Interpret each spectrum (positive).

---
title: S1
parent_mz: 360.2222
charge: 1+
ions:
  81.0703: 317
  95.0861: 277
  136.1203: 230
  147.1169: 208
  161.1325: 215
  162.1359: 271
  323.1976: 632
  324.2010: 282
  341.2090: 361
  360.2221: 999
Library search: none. No formula scored well. Fragments with one fitting formula: 147.1169 C11H15+, 95.0861 C7H11+, 81.0703 C6H9+. It comes off at 5.1 min.

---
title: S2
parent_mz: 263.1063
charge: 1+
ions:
  119.0494: 68  # C8H7O+ (C10H8O lost)
  135.0437: 93  # C8H7O2+ (C10H8 lost)
  200.1150: 65
  216.1462: 127
  217.1008: 76  # C17H13+ (CH2O2 lost)
  235.1119: 175  # C17H15O+ (CO lost)
  244.1408: 245
  245.0959: 528  # C18H13O+ (H2O lost)
  248.0830: 136  # C17H12O2+•
  263.1062: 999  # C18H15O2+ (precursor)
Ion C18H15O2+, likely [M+H]+ of C18H14O2; structure open. It comes off at 4.2 min.
Ranked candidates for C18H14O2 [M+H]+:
  5,6-dihydrobenzo[a]anthracene-3,9-diol, Oc1ccc2c(c1)CCc1cc3cc(O)ccc3cc1-2: 11%
  other: 89%

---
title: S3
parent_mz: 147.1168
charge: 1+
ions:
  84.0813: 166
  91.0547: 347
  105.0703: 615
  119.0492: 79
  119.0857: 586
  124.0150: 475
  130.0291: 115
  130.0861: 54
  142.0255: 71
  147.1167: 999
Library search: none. No formula scored well. Neutral losses: C2H4 to 119.0857, C3H6 to 105.0703, C4H8 to 91.0547. Fragments with one fitting formula: 119.0857 C9H11+, 105.0703 C8H9+, 91.0547 C7H7+. Possible markers: 91.0547 (benzyl or tropylium). It comes off at 4.0 min.

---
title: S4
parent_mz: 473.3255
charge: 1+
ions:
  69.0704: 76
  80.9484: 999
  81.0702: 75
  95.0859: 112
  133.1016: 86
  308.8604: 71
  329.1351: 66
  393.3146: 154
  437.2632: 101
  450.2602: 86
Best ion formula, uncertain: C29H45O5+. A better scan would help confirm this. Much of the strong signal is not assigned to this ion. It comes off at 5.7 min.

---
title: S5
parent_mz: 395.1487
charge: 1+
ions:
  107.0494: 999  # C7H7O+
  141.0535: 60
  153.0545: 400  # C8H9O3+
  177.0551: 136  # C10H9O3+
  183.0654: 238  # C9H11O4+
  195.0650: 758  # C10H11O4+
  196.0677: 69
  207.0649: 65  # C11H11O4+ (C12H12O2 lost)
  289.1065: 238  # C16H17O5+ (C7H6O lost)
  301.1067: 612  # C17H17O5+ (C6H6O lost)
Tentatively COc1cc(O)c(Cc2ccccc2O)c(O)c1C(=O)CCc1ccc(O)cc1 (C23H22O6, [M+H]+). Likely class: Diarylheptanoids. It comes off at 5.6 min.
Ranked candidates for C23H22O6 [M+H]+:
  COc1cc(O)c(Cc2ccccc2O)c(O)c1C(=O)CCc1ccc(O)cc1: 59%
  other: 41%

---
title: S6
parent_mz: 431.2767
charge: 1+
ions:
  95.0856: 48  # C7H11+
  105.0701: 31  # C8H9+
  107.0855: 53  # C8H11+
  109.1012: 46  # C8H13+
  147.1165: 38  # C11H15+
  159.1162: 36  # C12H15+
  161.1322: 36  # C12H17+
  255.2102: 48  # C19H27+ (C5H13NaO5 lost)
  413.3096: 81
  431.2757: 999  # C24H40NaO5+ (precursor)
Ion C24H40NaO5+, likely [M+Na]+ of C24H40O5; structure open. Likely class: Steroids and steroid derivatives. It comes off at 4.7 min.

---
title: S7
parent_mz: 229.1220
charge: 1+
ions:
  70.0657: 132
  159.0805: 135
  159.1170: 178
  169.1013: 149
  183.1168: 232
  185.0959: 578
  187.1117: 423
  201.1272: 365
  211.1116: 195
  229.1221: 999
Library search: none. No formula scored well. Neutral losses: H2O to 211.1116, CO to 201.1272, C2H2O to 187.1117, CH2O2 to 183.1168. Fragments with one fitting formula: 169.1013 C13H13+, 159.1170 C12H15+, 70.0657 C4H8N+. Possible markers: 70.0657 (proline immonium). It comes off at 4.0 min.

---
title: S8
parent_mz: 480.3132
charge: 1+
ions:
  75.0269: 999  # C3H7S+
  92.0534: 280  # C3H10NS+
  211.1478: 84  # C16H19+
  227.1436: 76  # C16H19O+
  317.2251: 146
  335.2374: 301  # C24H31O+ (C3H15NO3S lost)
  353.2483: 94  # C24H33O2+ (C3H13NO2S lost)
  426.2809: 152  # C24H42O4S+•
  444.2931: 123  # C27H42NO2S+ (2 H2O lost)
  462.3029: 216  # C27H44NO3S+ (H2O lost)
[M+H]+ of C27H45NO4S; a weak lead is CSCCNC(=O)CCC(C)C1CCC2C3C(=O)CC4CC(O)CCC4(C)C3CC(O)C12C or something close to it. Likely class: Steroids and steroid derivatives. It comes off at 4.6 min.
Ranked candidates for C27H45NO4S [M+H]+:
  CSCCNC(=O)CCC(C)C1CCC2C3C(=O)CC4CC(O)CCC4(C)C3CC(O)C12C: 32%
  other: 68%

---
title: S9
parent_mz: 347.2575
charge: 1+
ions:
  107.0859: 567  # C8H11+
  109.1016: 543  # C8H13+
  147.1168: 488  # C11H15+
  161.1329: 452  # C12H17+ (C10H18O3 lost)
  219.1020: 464  # C13H15O3+ (C9H20 lost)
  255.2096: 798
  283.1702: 740
  301.1806: 999
  329.1747: 551
  329.2476: 891  # C22H33O2+ (H2O lost)
Ion formula C22H35O3+; adduct and structure open. Likely class: Steroids and steroid derivatives. It comes off at 4.5 min.

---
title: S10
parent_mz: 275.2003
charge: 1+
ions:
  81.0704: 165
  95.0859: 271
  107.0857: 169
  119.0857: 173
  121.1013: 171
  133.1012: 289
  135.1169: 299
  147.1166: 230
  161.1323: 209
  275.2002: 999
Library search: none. No formula scored well. Fragments with one fitting formula: 161.1323 C12H17+, 147.1166 C11H15+, 135.1169 C10H15+, 133.1012 C10H13+, 121.1013 C9H13+, 119.0857 C9H11+, 107.0857 C8H11+, 95.0859 C7H11+, 81.0704 C6H9+. It comes off at 5.1 min.

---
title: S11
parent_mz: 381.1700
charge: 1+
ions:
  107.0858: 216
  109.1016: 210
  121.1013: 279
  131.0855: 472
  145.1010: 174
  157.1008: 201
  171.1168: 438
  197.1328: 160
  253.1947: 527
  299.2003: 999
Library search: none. No formula scored well. Fragments with one fitting formula: 171.1168 C13H15+, 157.1008 C12H13+, 145.1010 C11H13+, 131.0855 C10H11+, 121.1013 C9H13+, 109.1016 C8H13+, 107.0858 C8H11+. It comes off at 4.0 min.

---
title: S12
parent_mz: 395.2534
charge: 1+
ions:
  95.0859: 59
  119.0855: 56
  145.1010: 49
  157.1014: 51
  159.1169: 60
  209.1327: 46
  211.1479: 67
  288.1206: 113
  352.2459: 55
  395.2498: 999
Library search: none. No formula scored well. Fragments with one fitting formula: 159.1169 C12H15+, 157.1014 C12H13+, 145.1010 C11H13+, 119.0855 C9H11+, 95.0859 C7H11+. It comes off at 4.2 min.

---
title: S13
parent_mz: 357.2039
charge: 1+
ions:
  81.0704: 335  # C6H9+
  93.0703: 195  # C7H9+
  95.0859: 201  # C7H11+
  105.0703: 226  # C8H9+
  107.0859: 210  # C8H11+
  147.1171: 157  # C11H15+
  159.1168: 237  # C12H15+ (C8H15NaO4 lost)
  160.1203: 201
  214.1671: 188
  357.2032: 999  # C20H30NaO4+ (precursor)
Best ion formula, uncertain: C20H30NaO4+. It comes off at 4.4 min.
Ranked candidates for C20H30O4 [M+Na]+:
  CC12CCC(O)CC1=CCC1C2CCC2(C)C1CCC2(O)C(=O)O: 11%
  other: 89%

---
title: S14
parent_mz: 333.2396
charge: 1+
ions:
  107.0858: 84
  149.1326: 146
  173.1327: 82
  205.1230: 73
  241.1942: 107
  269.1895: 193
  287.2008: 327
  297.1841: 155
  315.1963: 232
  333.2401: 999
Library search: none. No formula scored well. Fragments with one fitting formula: 149.1326 C11H17+, 107.0858 C8H11+. It comes off at 5.5 min.

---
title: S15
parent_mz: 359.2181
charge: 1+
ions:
  55.9014: 42
  93.0816: 45
  283.7584: 62
  341.2064: 257  # C17H29N2O5+ (H2O lost)
  359.2169: 999  # C17H31N2O6+ (precursor)
Best ion formula, uncertain: C17H31N2O6+. A better scan would help confirm this. It comes off at 5.6 min.
Ranked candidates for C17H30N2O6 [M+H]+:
  Bengamide E, COC(C(=O)NC1CCCCNC1=O)C(O)C(O)C(O)C=CC(C)C: 14%
  CCC12CN3CC(CC)(CN(C1)C3C(O)C(O)C(O)C(O)CO)C2=O: 6%
  COC(C(=O)N1CCCCC(N)C1=O)C(O)C(O)C(O)C=CC(C)C: 3%
  other: 77%

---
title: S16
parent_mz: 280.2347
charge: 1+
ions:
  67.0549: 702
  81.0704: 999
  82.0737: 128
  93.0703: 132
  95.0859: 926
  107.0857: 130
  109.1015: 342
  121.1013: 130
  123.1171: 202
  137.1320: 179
Ion formula C18H31O2+; adduct and structure open. Likely class: Fatty Acyls. The selected precursor is its M+1 isotope peak. It comes off at 5.0 min.

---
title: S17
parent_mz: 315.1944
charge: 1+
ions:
  147.0805: 138  # C10H11O+ (C10H16O2 lost)
  149.0961: 80  # C10H13O+ (C10H14O2 lost)
  179.0338: 105
  187.1117: 303  # C13H15O+ (C7H12O2 lost)
  197.0446: 141
  213.1267: 109  # C15H17O+ (C5H10O2 lost)
  227.1427: 125  # C16H19O+ (C4H8O2 lost)
  269.1893: 320
  297.1836: 86
  315.1953: 999  # C20H27O3+ (precursor)
Ion formula C20H27O3+; adduct and structure open. It comes off at 5.0 min.

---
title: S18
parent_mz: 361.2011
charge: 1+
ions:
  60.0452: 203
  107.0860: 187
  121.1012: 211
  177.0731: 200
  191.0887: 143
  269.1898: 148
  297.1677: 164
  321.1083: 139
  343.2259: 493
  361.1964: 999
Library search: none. No formula scored well. Fragments with one fitting formula: 121.1012 C9H13+, 107.0860 C8H11+. It comes off at 4.3 min.

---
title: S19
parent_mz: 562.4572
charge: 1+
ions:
  97.1008: 49  # C7H13+
  100.0760: 156  # C5H10NO+
  112.0759: 64  # C6H10NO+
  114.0915: 62  # C6H12NO+
  140.0683: 60
  336.2954: 49
  396.3242: 89
  414.3354: 247
  544.4482: 135  # C33H58N3O3+ (H2O lost)
  562.4578: 999  # C33H60N3O4+ (precursor)
Ion C33H60N3O4+, likely [M+H]+ of C33H59N3O4; structure open. Likely class: Steroids and steroid derivatives. It comes off at 4.6 min.
Ranked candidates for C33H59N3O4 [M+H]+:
  CC(=O)NCCCCNCCCNC(=O)CCC(C)C1CCC2C3CCC4CC(O)CCC4(C)C3CC(O)C12C: 30%
  CC(=O)NCCCCNCCCNC(=O)CCC(C)C1CCC2C3CC(O)C4CC(O)CCC4(C)C3CCC12C: 13%
  N-acetyl-spermidine-CDCA, CC(=O)NCCCCNCCCNC(=O)CCC(C)C1CCC2C3C(O)CC4CC(O)CCC4(C)C3CCC12C: 12%
  other: 45%

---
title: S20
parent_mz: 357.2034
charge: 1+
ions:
  81.0705: 41  # C6H9+
  95.0859: 57  # C7H11+
  109.1016: 36  # C8H13+
  121.1013: 36  # C9H13+
  135.1165: 38  # C10H15+
  317.1784: 44
  335.1884: 183
  339.1905: 95
  353.1997: 46
  357.2034: 999  # C20H30NaO4+ (precursor)
Ion C20H30NaO4+, likely [M+Na]+ of C20H30O4; structure open. It comes off at 4.9 min.

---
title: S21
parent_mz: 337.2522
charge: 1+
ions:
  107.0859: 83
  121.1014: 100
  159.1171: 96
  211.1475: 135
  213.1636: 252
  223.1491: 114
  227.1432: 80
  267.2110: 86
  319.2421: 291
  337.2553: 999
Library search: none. No formula scored well. Neutral losses: H2O to 319.2421. Fragments with one fitting formula: 159.1171 C12H15+, 121.1014 C9H13+, 107.0859 C8H11+. It comes off at 5.8 min.

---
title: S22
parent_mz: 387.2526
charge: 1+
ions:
  95.0858: 200  # C7H11+
  133.1012: 222  # C10H13+
  145.1010: 310  # C11H13+
  147.1165: 181  # C11H15+
  157.1009: 218  # C12H13+
  159.1167: 211  # C12H15+
  333.2209: 286  # C24H29O+ (3 H2O lost)
  351.2313: 736  # C24H31O2+ (2 H2O lost)
  369.2413: 848
  387.2537: 999  # C24H35O4+ (precursor)
Ion formula C24H35O4+; adduct and structure open. Likely class: Steroids and steroid derivatives. It comes off at 4.1 min.
Ranked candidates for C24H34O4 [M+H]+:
  CC(C=CC(=O)O)C1CCC2C3C(=O)CC4CC(=O)CCC4(C)C3CCC12C (in silico): 6%
  CC(C=CC(=O)O)C1CCC2C3CC(=O)C4CC(=O)CCC4(C)C3CCC12C (in silico): 5%
  3,12-Dioxo-5beta-chol-14-en-24-oic Acid, CC(CCC(=O)O)C1CC=C2C3CCC4CC(=O)CCC4(C)C3CC(=O)C21C: 3%
  other: 86%

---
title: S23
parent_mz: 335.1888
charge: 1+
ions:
  81.0705: 145  # C6H9+
  95.0859: 151  # C7H11+
  107.0858: 179  # C8H11+
  109.1014: 179  # C8H13+
  135.1167: 217  # C10H15+
  173.1322: 167  # C13H17+ (C6H11ClN2O lost)
  271.2052: 184  # C19H27O+ (HClN2 lost)
  299.2372: 171
  317.1778: 308  # C19H26ClN2+ (H2O lost)
  335.1877: 999  # C19H28ClN2O+ (precursor)
Best ion formula, uncertain: C19H28ClN2O+. A better scan would help confirm this. It comes off at 4.9 min.

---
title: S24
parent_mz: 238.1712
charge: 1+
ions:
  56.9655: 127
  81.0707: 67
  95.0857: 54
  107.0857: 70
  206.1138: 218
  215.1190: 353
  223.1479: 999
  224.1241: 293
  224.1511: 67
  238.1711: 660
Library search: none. No formula scored well. It comes off at 5.3 min.

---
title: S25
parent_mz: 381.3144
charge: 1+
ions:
  81.0705: 227  # C6H9+
  95.0860: 207  # C7H11+
  107.0860: 205  # C8H11+
  109.1015: 214  # C8H13+
  145.1013: 249  # C11H13+
  159.1172: 198  # C12H15+
  269.1900: 172  # C19H25O+ (C8H16 lost)
  315.1956: 263
  363.1980: 212
  381.3142: 999  # C27H41O+ (precursor)
Ion formula C27H41O+; adduct and structure open. Likely class: Steroids and steroid derivatives. It comes off at 5.1 min.

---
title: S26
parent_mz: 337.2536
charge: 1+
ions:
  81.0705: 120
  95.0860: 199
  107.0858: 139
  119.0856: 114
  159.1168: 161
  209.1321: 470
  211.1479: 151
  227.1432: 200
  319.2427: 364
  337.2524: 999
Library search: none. No formula scored well. Neutral losses: H2O to 319.2427. Fragments with one fitting formula: 159.1168 C12H15+, 119.0856 C9H11+, 107.0858 C8H11+, 95.0860 C7H11+, 81.0705 C6H9+. It comes off at 4.3 min.

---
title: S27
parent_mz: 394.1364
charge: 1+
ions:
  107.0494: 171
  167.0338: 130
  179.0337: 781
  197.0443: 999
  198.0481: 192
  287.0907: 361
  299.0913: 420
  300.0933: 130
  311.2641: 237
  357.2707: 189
[M+H]+ of C23H20O6; a weak lead is methylphelligrin A, COc1cc2c(c(O)c1Cc1ccccc1O)C(=O)CC(c1ccc(O)cc1)O2 or something close to it. Likely class: Diarylheptanoids. The selected precursor is its M+1 isotope peak. It comes off at 5.4 min.

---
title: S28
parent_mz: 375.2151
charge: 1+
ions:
  93.0705: 72  # C7H9+
  107.0496: 138  # C7H7O+
  159.1168: 110  # C12H15+
  160.1204: 74
  173.1327: 67  # C13H17+
  338.2556: 81
  356.2653: 241
  357.2020: 110
  357.2708: 87
  375.2138: 999  # C20H32NaO5+ (precursor)
Ion C20H32NaO5+, likely [M+Na]+ of C20H32O5; structure open. A better scan would help confirm this. It comes off at 4.7 min.

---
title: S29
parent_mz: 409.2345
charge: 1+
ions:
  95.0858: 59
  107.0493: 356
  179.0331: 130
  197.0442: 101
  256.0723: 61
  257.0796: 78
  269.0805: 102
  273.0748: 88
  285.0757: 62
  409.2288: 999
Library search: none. No formula scored well. Fragments with one fitting formula: 107.0493 C7H7O+, 95.0858 C7H11+. It comes off at 4.8 min.

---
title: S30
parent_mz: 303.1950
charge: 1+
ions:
  81.0703: 206  # C6H9+
  109.1015: 373  # C8H13+ (C11H14O3 lost)
  124.0760: 287
  147.1165: 209  # C11H15+ (C8H12O3 lost)
  149.0963: 204  # C10H13O+ (C9H14O2 lost)
  180.1019: 993
  257.1895: 352  # C18H25O+ (CH2O2 lost)
  285.1472: 211
  285.1842: 314  # C19H25O2+ (H2O lost)
  303.1954: 999  # C19H27O3+ (precursor)
Ion formula C19H27O3+; adduct and structure open. A better scan would help confirm this. It comes off at 4.0 min.

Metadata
Species: Rattus norvegicus
MS platform: Q Exactive
Material: feces
Method: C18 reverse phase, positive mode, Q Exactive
Treatment: control diet
Time: time point 2
Extract: methanol-water methanol-water (1:1)
Latitude and longitude as deposited: 42.06 N, 87.67 W
Strain: Sprague Dawley
Dataset: ONR Primary - Stool and Plasma
